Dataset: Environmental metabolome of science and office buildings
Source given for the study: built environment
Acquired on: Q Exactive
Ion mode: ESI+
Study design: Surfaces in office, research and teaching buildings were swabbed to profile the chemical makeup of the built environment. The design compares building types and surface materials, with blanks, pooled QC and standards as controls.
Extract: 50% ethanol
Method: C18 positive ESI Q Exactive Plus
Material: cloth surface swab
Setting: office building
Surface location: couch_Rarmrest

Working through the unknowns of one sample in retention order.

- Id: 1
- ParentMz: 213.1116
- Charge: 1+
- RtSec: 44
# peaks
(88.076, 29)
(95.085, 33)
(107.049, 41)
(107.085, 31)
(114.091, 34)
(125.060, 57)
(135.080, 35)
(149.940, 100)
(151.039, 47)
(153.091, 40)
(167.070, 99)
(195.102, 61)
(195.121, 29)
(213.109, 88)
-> Neutral losses: H2O to 195.102, C2H6O to 167.070, C2H4O2 to 153.091. Fragments with one fitting formula: 135.080 C9H11O+, 125.060 C7H9O2+, 107.085 C8H11+, 107.049 C7H7O+, 95.085 C7H11+, 88.076 C4H10NO+. No formula scored well. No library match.

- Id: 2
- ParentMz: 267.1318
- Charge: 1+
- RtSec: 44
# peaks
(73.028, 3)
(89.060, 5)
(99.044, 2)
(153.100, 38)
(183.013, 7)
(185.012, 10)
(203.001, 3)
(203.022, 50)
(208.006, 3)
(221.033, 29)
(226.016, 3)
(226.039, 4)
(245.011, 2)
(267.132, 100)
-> Ion formula C11H20N2NaO4+; adduct and structure open. Another ion of the same compound would help confirm this.

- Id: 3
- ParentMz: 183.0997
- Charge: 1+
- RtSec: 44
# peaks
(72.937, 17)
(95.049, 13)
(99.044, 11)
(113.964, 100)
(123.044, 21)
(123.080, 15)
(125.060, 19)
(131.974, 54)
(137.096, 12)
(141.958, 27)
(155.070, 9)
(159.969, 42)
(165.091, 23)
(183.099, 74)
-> Fragments with one fitting formula: 155.070 C8H11O3+, 137.096 C9H13O+, 125.060 C7H9O2+, 123.080 C8H11O+, 123.044 C7H7O2+, 99.044 C5H7O2+, 95.049 C6H7O+. No formula scored well. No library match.

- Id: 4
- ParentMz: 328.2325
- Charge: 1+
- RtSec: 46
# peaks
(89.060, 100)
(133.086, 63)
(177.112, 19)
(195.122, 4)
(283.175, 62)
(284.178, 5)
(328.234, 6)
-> Tentatively CCOCCOCCOCCOCCOCCOCCO (C14H30O7, [M+NH4]+). Estimated probability 0.62.
Assigned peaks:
- 328.234 C14H34NO7+ precursor
- 283.175 C12H27O7+ (C2H7N lost)
- 195.122 C8H19O5+
- 177.112 C8H17O4+
- 133.086 C6H13O3+
- 89.060 C4H9O2+
Possible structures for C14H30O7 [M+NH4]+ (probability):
- CCOCCOCCOCCOCCOCCOCCO, p=62%
- something else, p=38%

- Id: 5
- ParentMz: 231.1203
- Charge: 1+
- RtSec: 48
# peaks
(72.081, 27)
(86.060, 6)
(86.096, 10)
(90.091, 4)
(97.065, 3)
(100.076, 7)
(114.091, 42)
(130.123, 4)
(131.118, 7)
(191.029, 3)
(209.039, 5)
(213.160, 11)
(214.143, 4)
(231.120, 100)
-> Fragments with one fitting formula: 114.091 C6H12NO+, 100.076 C5H10NO+, 90.091 C4H12NO+, 86.096 C5H12N+, 86.060 C4H8NO+, 72.081 C4H10N+. No formula scored well. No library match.

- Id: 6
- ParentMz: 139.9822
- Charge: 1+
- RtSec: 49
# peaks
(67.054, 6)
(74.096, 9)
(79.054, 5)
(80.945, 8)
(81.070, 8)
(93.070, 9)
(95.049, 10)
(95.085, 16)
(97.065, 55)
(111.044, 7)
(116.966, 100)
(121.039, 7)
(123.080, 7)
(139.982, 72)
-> No formula scored well. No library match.

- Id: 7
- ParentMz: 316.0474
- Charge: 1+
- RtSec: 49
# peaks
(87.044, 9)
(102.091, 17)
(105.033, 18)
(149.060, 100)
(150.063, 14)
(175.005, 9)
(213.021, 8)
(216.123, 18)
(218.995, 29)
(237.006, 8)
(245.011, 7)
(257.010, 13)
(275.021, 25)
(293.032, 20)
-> Reads as calcium adduct ion (CaC8H19NO7Cl+). Estimated probability 0.55.

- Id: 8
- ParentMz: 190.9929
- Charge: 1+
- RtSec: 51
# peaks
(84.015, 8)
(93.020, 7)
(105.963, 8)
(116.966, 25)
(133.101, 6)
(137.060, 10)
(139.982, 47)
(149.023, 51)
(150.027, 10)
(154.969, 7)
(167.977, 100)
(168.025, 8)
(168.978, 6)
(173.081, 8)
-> Likely inorganic or metal-containing ion. Estimated probability 0.80.

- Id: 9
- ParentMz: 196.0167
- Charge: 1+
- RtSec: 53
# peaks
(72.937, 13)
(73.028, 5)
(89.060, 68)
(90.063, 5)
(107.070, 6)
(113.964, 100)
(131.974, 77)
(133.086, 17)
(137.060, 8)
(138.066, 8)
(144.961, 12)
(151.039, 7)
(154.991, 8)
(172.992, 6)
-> Likely metal adduct ion. Estimated probability 0.68.

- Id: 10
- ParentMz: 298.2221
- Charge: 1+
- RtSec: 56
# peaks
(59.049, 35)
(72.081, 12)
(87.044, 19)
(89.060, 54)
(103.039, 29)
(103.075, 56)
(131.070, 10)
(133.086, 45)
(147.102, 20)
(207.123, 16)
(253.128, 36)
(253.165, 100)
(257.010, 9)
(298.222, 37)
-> Ion formula probably C13H32NO6+. Estimated probability 0.69.
Assigned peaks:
- 298.222 C13H32NO6+ precursor
- 253.165 C11H25O6+ (C2H7N lost)
- 147.102 C7H15O3+
- 133.086 C6H13O3+
- 131.070 C6H11O3+
- 103.075 C5H11O2+
- 103.039 C4H7O3+
- 89.060 C4H9O2+
- 87.044 C4H7O2+
- 59.049 C3H7O+
Possible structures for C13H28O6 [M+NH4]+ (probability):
- 1,1-diethoxy-2-[2-[2-(2-methoxyethoxy)ethoxy]ethoxy]ethane, CCOC(COCCOCCOCCOC)OCC, p=12%
- something else, p=88%

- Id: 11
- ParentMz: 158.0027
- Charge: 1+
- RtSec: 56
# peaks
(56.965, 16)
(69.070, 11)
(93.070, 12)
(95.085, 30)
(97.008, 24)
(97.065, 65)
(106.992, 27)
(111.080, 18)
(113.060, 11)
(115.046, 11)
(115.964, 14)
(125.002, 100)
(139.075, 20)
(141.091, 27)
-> No formula scored well. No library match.

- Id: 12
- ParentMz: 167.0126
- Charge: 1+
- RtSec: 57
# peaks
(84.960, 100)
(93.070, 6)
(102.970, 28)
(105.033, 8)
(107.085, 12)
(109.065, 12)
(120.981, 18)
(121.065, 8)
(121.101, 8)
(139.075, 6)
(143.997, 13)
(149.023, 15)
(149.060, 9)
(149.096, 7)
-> Likely inorganic or metal-containing ion. A better scan would help confirm this. Estimated probability 0.78.

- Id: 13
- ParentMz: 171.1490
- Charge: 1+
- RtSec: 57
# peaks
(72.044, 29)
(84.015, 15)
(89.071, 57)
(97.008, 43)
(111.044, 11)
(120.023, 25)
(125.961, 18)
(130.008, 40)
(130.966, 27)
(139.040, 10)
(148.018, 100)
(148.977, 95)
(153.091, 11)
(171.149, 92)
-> Ion formula probably C9H19N2O+. A better scan would help confirm this. Some main peaks are unassigned, so the spectrum may be mixed.

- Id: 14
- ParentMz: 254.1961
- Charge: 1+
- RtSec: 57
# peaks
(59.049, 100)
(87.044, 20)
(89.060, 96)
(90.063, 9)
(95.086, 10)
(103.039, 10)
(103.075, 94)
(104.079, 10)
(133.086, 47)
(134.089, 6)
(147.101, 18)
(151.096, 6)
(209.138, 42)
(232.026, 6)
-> Ion formula probably C11H28NO5+. A better scan would help confirm this. Estimated probability 0.74.
Assigned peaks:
- 209.138 C9H21O5+ (C2H7N lost)
- 151.096 C6H15O4+
- 133.086 C6H13O3+
- 103.075 C5H11O2+
- 103.039 C4H7O3+
- 95.086 C7H11+
- 89.060 C4H9O2+
- 87.044 C4H7O2+
- 59.049 C3H7O+

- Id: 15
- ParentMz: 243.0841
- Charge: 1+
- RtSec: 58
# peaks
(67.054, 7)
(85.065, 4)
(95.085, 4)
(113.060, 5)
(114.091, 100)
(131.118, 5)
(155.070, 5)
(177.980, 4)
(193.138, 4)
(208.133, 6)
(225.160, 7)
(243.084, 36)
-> Ion formula C9H16NaO6+; adduct and structure open. Another ion of the same compound would help confirm this. Some main peaks are unassigned, so the spectrum may be mixed.

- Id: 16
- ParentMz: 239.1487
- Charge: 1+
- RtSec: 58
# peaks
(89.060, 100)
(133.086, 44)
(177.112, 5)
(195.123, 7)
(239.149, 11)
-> [M+H]+ of C10H22O6, probably pentaethylene glycol, OCCOCCOCCOCCOCCO. Estimated probability 0.88.
Assigned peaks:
- 239.149 C10H23O6+ precursor
- 195.123 C8H19O5+ (C2H4O lost)
- 177.112 C8H17O4+ (C2H6O2 lost)
- 133.086 C6H13O3+
- 89.060 C4H9O2+
Possible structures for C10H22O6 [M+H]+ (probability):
- pentaethylene glycol, OCCOCCOCCOCCOCCO, p=88%
- something else, p=12%

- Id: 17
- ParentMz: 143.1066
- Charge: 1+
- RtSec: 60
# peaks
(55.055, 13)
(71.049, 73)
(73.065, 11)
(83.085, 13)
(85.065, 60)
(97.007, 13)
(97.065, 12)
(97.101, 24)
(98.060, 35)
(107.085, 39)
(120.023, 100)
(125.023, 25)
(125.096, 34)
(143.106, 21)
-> Ion formula C8H15O2+; adduct and structure open. Estimated probability 1.00.
Assigned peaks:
- 143.106 C8H15O2+ precursor
- 125.096 C8H13O+ (H2O lost)
- 107.085 C8H11+ (2 H2O lost)
- 97.101 C7H13+ (CH2O2 lost)
- 97.065 C6H9O+ (C2H6O lost)
- 85.065 C5H9O+ (C3H6O lost)
- 83.085 C6H11+ (C2H4O2 lost)
- 73.065 C4H9O+ (C4H6O lost)
- 71.049 C4H7O+ (C4H8O lost)
- 55.055 C4H7+ (C4H8O2 lost)

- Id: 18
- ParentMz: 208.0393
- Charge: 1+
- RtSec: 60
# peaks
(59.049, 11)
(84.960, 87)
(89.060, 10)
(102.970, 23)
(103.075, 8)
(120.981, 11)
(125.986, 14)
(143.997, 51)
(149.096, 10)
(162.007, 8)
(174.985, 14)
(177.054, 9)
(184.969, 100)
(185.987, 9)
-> Fragments with one fitting formula: 89.060 C4H9O2+, 59.049 C3H7O+. No formula scored well. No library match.

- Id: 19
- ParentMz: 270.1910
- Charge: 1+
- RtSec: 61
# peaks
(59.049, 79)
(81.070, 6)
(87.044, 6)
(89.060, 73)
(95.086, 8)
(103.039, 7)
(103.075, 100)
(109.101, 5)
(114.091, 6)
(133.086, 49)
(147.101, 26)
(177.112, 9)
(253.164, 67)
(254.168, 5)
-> [M+NH4]+ of C11H24O6, probably 2,5,8,11,14-Pentaoxahexadecan-16-ol, COCCOCCOCCOCCOCCO. Estimated probability 0.87.
Assigned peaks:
- 253.164 C11H25O6+ (NH3 lost)
- 177.112 C8H17O4+ (C3H11NO2 lost)
- 147.101 C7H15O3+
- 133.086 C6H13O3+
- 109.101 C8H13+
- 103.075 C5H11O2+
- 103.039 C4H7O3+
- 95.086 C7H11+
- 89.060 C4H9O2+
- 87.044 C4H7O2+
- 81.070 C6H9+
- 59.049 C3H7O+
Possible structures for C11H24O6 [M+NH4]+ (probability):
- 2,5,8,11,14-Pentaoxahexadecan-16-ol, COCCOCCOCCOCCOCCO, p=87%
- something else, p=13%

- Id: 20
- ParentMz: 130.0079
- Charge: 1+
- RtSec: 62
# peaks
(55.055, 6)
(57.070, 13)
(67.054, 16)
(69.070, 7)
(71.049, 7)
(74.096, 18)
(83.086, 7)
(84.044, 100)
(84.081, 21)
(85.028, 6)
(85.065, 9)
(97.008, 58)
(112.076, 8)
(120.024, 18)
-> Fragments with one fitting formula: 85.028 C4H5O2+. No formula scored well. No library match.

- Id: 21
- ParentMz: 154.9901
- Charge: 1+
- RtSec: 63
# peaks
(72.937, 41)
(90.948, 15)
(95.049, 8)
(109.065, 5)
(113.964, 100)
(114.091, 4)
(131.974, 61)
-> Likely inorganic or metal-containing ion. Estimated probability 0.80.

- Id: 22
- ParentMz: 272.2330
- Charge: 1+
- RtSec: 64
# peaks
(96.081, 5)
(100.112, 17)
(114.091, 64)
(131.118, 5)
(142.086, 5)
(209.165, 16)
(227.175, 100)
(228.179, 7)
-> Neutral losses: C2H7N to 227.175. Fragments with one fitting formula: 114.091 C6H12NO+, 100.112 C6H14N+. Tentative formulas, best first: C14H30N3O2+, score 0.42. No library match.

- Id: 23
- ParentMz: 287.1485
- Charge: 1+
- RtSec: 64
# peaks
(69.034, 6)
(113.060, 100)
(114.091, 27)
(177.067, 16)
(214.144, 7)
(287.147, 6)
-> Tentatively C=C(C)C(=O)OCCOCCOCCOC(=O)C(=C)C (C14H22O6, [M+H]+). Estimated probability 0.53.
Assigned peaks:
- 287.147 C14H23O6+ precursor
- 113.060 C6H9O2+
- 69.034 C4H5O+
Possible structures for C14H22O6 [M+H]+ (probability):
- C=C(C)C(=O)OCCOCCOCCOC(=O)C(=C)C, p=53%
- something else, p=47%

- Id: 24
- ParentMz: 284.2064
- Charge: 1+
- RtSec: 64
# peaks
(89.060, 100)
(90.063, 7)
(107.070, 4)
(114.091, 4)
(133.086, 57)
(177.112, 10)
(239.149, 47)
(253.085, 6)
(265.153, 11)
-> Tentatively 3,6,9,12,15-Pentaoxaheptadecan-1-ol, CCOCCOCCOCCOCCOCCO (C12H26O6, [M+NH4]+). Estimated probability 0.53.
Assigned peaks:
- 239.149 C10H23O6+ (C2H7N lost)
- 133.086 C6H13O3+
- 107.070 C4H11O3+
- 89.060 C4H9O2+
Possible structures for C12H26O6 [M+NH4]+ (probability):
- 3,6,9,12,15-Pentaoxaheptadecan-1-ol, CCOCCOCCOCCOCCOCCO, p=53%
- something else, p=47%

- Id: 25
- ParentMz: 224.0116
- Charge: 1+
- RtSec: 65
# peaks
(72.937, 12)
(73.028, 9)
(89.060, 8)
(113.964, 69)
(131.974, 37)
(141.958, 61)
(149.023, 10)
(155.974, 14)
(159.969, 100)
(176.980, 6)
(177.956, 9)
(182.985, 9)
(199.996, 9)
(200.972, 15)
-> Reads as iron adduct ion (FeC7H10N3O2+). Estimated probability 0.86.

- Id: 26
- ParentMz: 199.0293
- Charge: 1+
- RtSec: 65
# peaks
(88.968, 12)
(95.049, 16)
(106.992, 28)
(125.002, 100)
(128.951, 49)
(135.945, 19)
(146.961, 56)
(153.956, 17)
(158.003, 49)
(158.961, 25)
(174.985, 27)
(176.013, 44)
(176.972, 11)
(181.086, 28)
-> No formula scored well. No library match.

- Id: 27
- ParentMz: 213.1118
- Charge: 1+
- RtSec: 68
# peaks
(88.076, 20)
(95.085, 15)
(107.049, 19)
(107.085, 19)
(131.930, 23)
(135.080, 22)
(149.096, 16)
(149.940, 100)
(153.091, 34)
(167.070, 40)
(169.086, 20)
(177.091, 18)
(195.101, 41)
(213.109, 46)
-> Ion C11H17O4+, likely [M+H]+ of C11H16O4; structure open. Estimated probability 0.80.
Assigned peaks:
- 213.109 C11H17O4+ precursor
- 195.101 C11H15O3+ (H2O lost)
- 177.091 C11H13O2+ (2 H2O lost)
- 169.086 C9H13O3+ (C2H4O lost)
- 167.070 C9H11O3+ (C2H6O lost)
- 153.091 C9H13O2+ (C2H4O2 lost)
- 149.096 C10H13O+ (CH2O2 + H2O lost)
- 135.080 C9H11O+ (C2H6O3 lost)
- 107.085 C8H11+
- 107.049 C7H7O+
- 95.085 C7H11+

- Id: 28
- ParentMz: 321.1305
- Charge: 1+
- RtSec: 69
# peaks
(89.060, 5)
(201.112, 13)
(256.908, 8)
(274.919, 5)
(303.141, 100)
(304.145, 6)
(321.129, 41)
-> Ion formula probably C12H26KO7+. Another ion of the same compound would help confirm this.

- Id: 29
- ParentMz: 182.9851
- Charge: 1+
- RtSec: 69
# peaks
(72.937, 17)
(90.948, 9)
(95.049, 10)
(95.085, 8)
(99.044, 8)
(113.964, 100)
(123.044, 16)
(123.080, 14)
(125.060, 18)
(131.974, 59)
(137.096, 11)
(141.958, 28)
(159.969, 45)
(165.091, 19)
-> Reads as iron adduct ion (FeC5H7N2O2+). A better scan would help confirm this. Estimated probability 0.92.
